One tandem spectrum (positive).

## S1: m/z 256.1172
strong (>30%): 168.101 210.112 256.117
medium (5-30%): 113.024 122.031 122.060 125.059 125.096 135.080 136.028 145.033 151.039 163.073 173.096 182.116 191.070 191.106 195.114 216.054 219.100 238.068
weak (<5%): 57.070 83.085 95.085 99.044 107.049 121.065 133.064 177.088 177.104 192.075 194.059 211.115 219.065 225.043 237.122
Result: Likely formula C12H17NO5 ([M+H]+, ion C12H18NO5+). (p = 0.74). RT 135 s.
Peaks:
  256.117 precursor
  210.112 C11H16NO3+ (CH2O2 lost)
  191.070 C11H11O3+ (CH7NO2 lost)
  182.116 C10H16NO2+ (C2H2O3 lost)
  168.101 C9H14NO2+ (C3H4O3 lost)
  151.039 C8H7O3+
  135.080 C9H11O+
  133.064 C9H9O+
  125.096 C8H13O+
  125.059 C7H9O2+
  122.060 C7H8NO+
  121.065 C8H9O+
  113.024 C5H5O3+
  107.049 C7H7O+
  99.044 C5H7O2+
  95.085 C7H11+
  83.085 C6H11+
  57.070 C4H9+

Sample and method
Source: Alternaria
MS platform: Q Exactive
Sample: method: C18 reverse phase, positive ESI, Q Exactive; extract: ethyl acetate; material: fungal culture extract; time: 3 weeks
Study: Chemical and Genetic Fungal Diversity
Tags: LCMS, ALTERNARIA
